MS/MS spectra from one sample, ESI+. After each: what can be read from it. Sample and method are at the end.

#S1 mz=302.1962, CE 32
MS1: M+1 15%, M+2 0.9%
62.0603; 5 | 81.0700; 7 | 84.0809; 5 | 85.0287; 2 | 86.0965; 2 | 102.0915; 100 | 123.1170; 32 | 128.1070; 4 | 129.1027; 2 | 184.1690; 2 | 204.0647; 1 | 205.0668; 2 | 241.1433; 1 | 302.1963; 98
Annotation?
Tentatively CC1(C)CC(OC(=O)CCC(=O)O)CC(C)(C)N1CCO (C15H27NO5, [M+H]+). Eluted at 252 s.
Peak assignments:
  302.1963 = C15H28NO5+ precursor
  128.1070 = C7H14NO+ (loss of C8H14O4)
  123.1170 = C9H15+ (loss of C6H13NO5)
  102.0915 = C5H12NO+
  84.0809 = C5H10N+
  81.0700 = C6H9+
  62.0603 = C2H8NO+
Chance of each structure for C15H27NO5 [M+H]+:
  CC1(C)CC(OC(=O)CCC(=O)O)CC(C)(C)N1CCO (0.65)
  CC1(C)CC(O)CC(C)(C)N1CCOC(=O)CCC(=O)O (0.05)
  CCON1C(C)(C)CC(OC(=O)CCC(=O)O)CC1(C)C (0.04)
  CC(O)N1C(C)(C)CC(OC(=O)CCC(=O)O)CC1(C)C (0.03)
  none of these (0.23)

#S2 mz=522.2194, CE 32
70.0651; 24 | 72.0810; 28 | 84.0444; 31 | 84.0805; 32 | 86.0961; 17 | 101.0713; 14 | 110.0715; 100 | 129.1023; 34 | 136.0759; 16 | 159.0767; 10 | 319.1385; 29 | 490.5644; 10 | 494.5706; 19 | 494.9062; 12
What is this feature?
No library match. No formula scored well. Fragments with one fitting formula: 159.0767 C6H11N2O3+, 136.0759 C8H10NO+, 129.1023 C6H13N2O+, 110.0715 C5H8N3+, 101.0713 C4H9N2O+, 86.0961 C5H12N+, 84.0805 C5H10N+, 84.0444 C4H6NO+, 72.0810 C4H10N+, 70.0651 C4H8N+. Possible markers: 136.0759 (tyrosine immonium), 110.0715 (histidine immonium), 86.0961 (leucine or isoleucine immonium). The spectrum may be mixed. Eluted at 253 s.

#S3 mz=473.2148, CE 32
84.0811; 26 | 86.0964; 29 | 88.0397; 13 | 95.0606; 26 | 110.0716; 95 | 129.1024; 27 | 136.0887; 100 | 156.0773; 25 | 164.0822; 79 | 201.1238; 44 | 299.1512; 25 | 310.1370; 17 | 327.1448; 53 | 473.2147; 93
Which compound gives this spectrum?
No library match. Formula candidates: C22H29N6O6+ (score 0.21, explains 93%). Fragments with one fitting formula: 156.0773 C6H10N3O2+, 129.1024 C6H13N2O+, 110.0716 C5H8N3+, 95.0606 C5H7N2+, 88.0397 C3H6NO2+, 86.0964 C5H12N+, 84.0811 C5H10N+. Possible markers: 110.0716 (histidine immonium), 86.0964 (leucine or isoleucine immonium), 84.0811 (lysine or pipecolate immonium). The spectrum may be mixed. Eluted at 249 s.

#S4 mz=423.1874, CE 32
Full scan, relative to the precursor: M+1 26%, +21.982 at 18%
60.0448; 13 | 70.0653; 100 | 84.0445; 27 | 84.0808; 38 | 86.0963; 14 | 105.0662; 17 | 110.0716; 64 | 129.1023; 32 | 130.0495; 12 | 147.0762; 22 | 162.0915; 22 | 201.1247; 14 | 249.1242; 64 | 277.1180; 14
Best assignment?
C19H27N4O7+; most likely C19H26N4O7 as [M+H]+. No structure assigned. Eluted at 243 s.
Peak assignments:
  277.1180 = C14H17N2O4+ (loss of C5H10N2O3)
  249.1242 = C13H17N2O3+ (loss of C6H10N2O4)
  162.0915 = C10H12NO+
  147.0762 = C5H11N2O3+
  130.0495 = C5H8NO3+
  129.1023 = C6H13N2O+
  110.0716 = C5H8N3+
  105.0662 = C3H9N2O2+
  86.0963 = C5H12N+
  84.0808 = C5H10N+
  84.0445 = C4H6NO+
  70.0653 = C4H8N+
  60.0448 = C2H6NO+

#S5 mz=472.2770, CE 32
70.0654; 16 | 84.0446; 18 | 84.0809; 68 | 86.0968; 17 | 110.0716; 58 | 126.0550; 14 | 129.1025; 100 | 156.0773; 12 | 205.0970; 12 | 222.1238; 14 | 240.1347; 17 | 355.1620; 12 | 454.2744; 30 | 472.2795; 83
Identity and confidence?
Tentative composition C21H38N5O7+. This scan alone may not settle the call. The spectrum may be mixed. Eluted at 244 s.
Peak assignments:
  472.2795 = C21H38N5O7+ precursor
  355.1620 = C15H23N4O6+ (loss of C6H15NO)
  240.1347 = C11H18N3O3+
  222.1238 = C11H16N3O2+
  205.0970 = C11H13N2O2+
  156.0773 = C6H10N3O2+
  129.1025 = C6H13N2O+
  126.0550 = C6H8NO2+
  110.0716 = C5H8N3+
  86.0968 = C5H12N+
  84.0809 = C5H10N+
  84.0446 = C4H6NO+
  70.0654 = C4H8N+

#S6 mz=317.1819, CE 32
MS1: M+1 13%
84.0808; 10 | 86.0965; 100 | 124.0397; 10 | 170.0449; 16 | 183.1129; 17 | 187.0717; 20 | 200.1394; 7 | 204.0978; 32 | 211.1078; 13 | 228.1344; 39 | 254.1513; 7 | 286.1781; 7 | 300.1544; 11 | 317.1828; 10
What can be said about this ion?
[M+H]+ of C13H24N4O5; a weak lead is Leu-Asn-Ala, CC(C)CC(N)C(=O)NC(CC(N)=O)C(=O)NC(C)C(=O)O or something close to it. Likely class: Polypeptides. Eluted at 242 s.
Peak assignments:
  317.1828 = C13H25N4O5+ precursor
  228.1344 = C10H18N3O3+ (loss of C3H7NO2)
  211.1078 = C10H15N2O3+ (loss of C3H10N2O2)
  204.0978 = C7H14N3O4+ (loss of C6H11NO)
  200.1394 = C9H18N3O2+ (loss of C4H7NO3)
  187.0717 = C7H11N2O4+ (loss of C6H14N2O)
  183.1129 = C9H15N2O2+ (loss of C4H10N2O3)
  170.0449 = C7H8NO4+ (loss of C6H17N3O)
  124.0397 = C6H6NO2+ (loss of C7H19N3O3)
  86.0965 = C5H12N+
  84.0808 = C5H10N+
Chance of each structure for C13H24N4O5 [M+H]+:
  Leu-Asn-Ala, CC(C)CC(N)C(=O)NC(CC(N)=O)C(=O)NC(C)C(=O)O (0.20)
  Ile-Asn-Ala, CCC(C)C(N)C(=O)NC(CC(N)=O)C(=O)NC(C)C(=O)O (0.13)
  none of these (0.67)

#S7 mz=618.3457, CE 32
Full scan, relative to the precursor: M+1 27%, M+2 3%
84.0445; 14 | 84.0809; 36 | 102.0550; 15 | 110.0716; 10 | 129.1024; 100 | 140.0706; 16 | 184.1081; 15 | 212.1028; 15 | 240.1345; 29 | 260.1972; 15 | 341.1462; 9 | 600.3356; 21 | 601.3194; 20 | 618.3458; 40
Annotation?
Tentative composition C26H48N7O10+. Eluted at 252 s.
Peak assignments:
  618.3458 = C26H48N7O10+ precursor
  601.3194 = C26H45N6O10+ (loss of NH3)
  600.3356 = C26H46N7O9+ (loss of H2O)
  341.1462 = C14H21N4O6+
  260.1972 = C12H26N3O3+
  240.1345 = C11H18N3O3+
  212.1028 = C9H14N3O3+
  184.1081 = C8H14N3O2+
  140.0706 = C7H10NO2+
  129.1024 = C6H13N2O+
  110.0716 = C5H8N3+
  102.0550 = C4H8NO2+
  84.0809 = C5H10N+
  84.0445 = C4H6NO+

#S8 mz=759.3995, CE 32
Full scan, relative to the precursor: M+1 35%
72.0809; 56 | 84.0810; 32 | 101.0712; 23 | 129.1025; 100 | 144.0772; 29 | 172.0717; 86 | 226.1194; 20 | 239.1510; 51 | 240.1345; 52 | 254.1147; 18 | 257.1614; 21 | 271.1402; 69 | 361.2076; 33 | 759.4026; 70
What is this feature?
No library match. Formula candidates: C39H59N4O9S+ (score 0.14, explains 100%). Fragments with one fitting formula: 172.0717 C6H10N3O3+, 144.0772 C5H10N3O2+, 129.1025 C6H13N2O+, 101.0712 C4H9N2O+, 84.0810 C5H10N+, 72.0809 C4H10N+. Possible markers: 84.0810 (lysine or pipecolate immonium). Eluted at 243 s.

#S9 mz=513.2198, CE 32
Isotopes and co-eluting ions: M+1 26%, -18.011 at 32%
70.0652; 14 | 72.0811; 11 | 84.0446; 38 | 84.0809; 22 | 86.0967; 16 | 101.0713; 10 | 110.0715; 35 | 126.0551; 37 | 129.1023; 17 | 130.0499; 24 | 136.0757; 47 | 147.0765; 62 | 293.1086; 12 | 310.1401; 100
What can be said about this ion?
Tentative composition C22H33N4O10+. Eluted at 251 s.
Peak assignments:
  310.1401 = C14H20N3O5+
  293.1086 = C9H17N4O7+
  147.0765 = C5H11N2O3+
  136.0757 = C8H10NO+
  130.0499 = C5H8NO3+
  129.1023 = C6H13N2O+
  126.0551 = C6H8NO2+
  110.0715 = C5H8N3+
  101.0713 = C4H9N2O+
  86.0967 = C5H12N+
  84.0809 = C5H10N+
  84.0446 = C4H6NO+
  72.0811 = C4H10N+
  70.0652 = C4H8N+

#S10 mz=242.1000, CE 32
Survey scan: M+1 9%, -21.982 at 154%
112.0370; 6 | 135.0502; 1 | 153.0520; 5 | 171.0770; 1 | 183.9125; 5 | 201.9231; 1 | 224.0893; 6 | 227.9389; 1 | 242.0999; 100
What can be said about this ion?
[M+Na]+ of C9H17NO5, probably pantothenic acid, CC(C)(CO)C(O)C(=O)NCCC(=O)O. Eluted at 250 s.
Peak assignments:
  242.0999 = C9H17NNaO5+ precursor
  224.0893 = C9H15NNaO4+ (loss of H2O)
  153.0520 = C6H10NaO3+ (loss of C3H7NO2)
  112.0370 = C3H7NNaO2+ (loss of C6H10O3)
Chance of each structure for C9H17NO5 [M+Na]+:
  pantothenic acid, CC(C)(CO)C(O)C(=O)NCCC(=O)O (0.82)
  none of these (0.18)

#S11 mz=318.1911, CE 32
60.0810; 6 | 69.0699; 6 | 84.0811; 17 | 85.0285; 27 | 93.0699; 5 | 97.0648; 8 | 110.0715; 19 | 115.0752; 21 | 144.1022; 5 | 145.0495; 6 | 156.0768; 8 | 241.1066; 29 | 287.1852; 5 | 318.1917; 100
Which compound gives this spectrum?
Probably CAR 8:1;O2, C15H27NO6, as [M+H]+. The spectrum may be mixed. Eluted at 255 s.
Peak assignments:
  318.1917 = C15H28NO6+ precursor
  241.1066 = C12H17O5+ (loss of C3H11NO)
  145.0495 = C6H9O4+ (loss of C9H19NO2)
  144.1022 = C7H14NO2+ (loss of C8H14O4)
  115.0752 = C6H11O2+
  97.0648 = C6H9O+
  93.0699 = C7H9+
  85.0285 = C4H5O2+
  84.0811 = C5H10N+
  69.0699 = C5H9+
  60.0810 = C3H10N+

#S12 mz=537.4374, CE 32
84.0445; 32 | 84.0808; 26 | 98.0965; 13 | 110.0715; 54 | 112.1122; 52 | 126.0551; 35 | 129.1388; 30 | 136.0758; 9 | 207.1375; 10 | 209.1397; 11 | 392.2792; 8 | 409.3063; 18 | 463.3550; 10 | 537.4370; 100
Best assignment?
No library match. Formula candidates: C30H57N4O4+ (score 0.57, explains 97%). If right, neutral C30H56N4O4, [M+H]+. If C30H57N4O4+: fragments: 463.3550 C27H47N2O4+, 409.3063 C23H41N2O4+, 392.2792 C23H38NO4+, 209.1397 C10H17N4O+, 207.1375 C13H19O2+, 136.0758 C8H10NO+, 129.1388 C7H17N2+, 126.0551 C6H8NO2+, 112.1122 C7H14N+, 110.0715 C5H8N3+, 98.0965 C6H12N+, 84.0808 C5H10N+, 84.0445 C4H6NO+. The spectrum may be mixed. Eluted at 253 s.

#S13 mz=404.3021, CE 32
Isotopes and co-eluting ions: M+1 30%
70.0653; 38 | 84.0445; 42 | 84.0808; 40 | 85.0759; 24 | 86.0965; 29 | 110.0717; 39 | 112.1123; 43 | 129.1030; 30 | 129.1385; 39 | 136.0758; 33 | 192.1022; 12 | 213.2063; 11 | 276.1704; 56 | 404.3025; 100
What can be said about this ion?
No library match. Formula candidates: C22H38N5O2+ (score 0.49, explains 82%). Fragments with one fitting formula: 136.0758 C8H10NO+, 129.1385 C7H17N2+, 112.1123 C7H14N+, 110.0717 C5H8N3+, 86.0965 C5H12N+, 85.0759 C4H9N2+, 84.0808 C5H10N+, 84.0445 C4H6NO+, 70.0653 C4H8N+. Possible markers: 136.0758 (tyrosine immonium), 110.0717 (histidine immonium), 86.0965 (leucine or isoleucine immonium). Eluted at 252 s.

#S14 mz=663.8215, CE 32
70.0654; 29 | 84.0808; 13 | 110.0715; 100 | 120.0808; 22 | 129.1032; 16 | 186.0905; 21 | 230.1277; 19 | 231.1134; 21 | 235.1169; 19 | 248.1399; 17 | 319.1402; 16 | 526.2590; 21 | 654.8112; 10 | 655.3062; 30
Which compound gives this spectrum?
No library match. No formula scored well. Fragments with one fitting formula: 120.0808 C8H10N+, 110.0715 C5H8N3+, 84.0808 C5H10N+, 70.0654 C4H8N+. Possible markers: 120.0808 (phenylalanine immonium), 110.0715 (histidine immonium), 70.0654 (proline immonium). Eluted at 247 s.

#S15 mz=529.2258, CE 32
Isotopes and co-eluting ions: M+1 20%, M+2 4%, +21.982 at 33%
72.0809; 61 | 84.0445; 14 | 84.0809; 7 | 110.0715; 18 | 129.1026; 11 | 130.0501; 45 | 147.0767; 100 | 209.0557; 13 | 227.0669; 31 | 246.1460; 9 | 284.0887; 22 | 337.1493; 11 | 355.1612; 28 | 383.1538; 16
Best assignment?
C21H33N6O10+; most likely C21H32N6O10 as [M+H]+. No structure assigned. Eluted at 243 s.
Peak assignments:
  337.1493 = C14H25O9+ (loss of C7H8N6O)
  284.0887 = C11H14N3O6+
  209.0557 = C9H9N2O4+
  147.0767 = C5H11N2O3+
  130.0501 = C5H8NO3+
  129.1026 = C6H13N2O+
  110.0715 = C5H8N3+
  84.0809 = C5H10N+
  84.0445 = C4H6NO+
  72.0809 = C4H10N+
Chance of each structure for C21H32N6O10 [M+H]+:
  CC(C)C(NC(=O)CNC(=O)C(CC(=O)O)NC(=O)C1CCC(=O)N1)C(=O)NC(CCC(N)=O)C(=O)O (in silico) (0.16)
  none of these (0.84)

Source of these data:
Sample origin: Homo sapiens
Acquired on: Thermo Q Exactive HF-X Orbitrap
Study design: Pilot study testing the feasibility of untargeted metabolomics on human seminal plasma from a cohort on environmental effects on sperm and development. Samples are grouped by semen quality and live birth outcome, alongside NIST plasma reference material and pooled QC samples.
Sample metadata: material: seminal plasma; birth outcome: Not-live birth; clinical group: low semen quality; chromatography: Reversed phase; Acquity UPLC HSS T3 C18 (100 x 2.1mm, 1.8um)
Study: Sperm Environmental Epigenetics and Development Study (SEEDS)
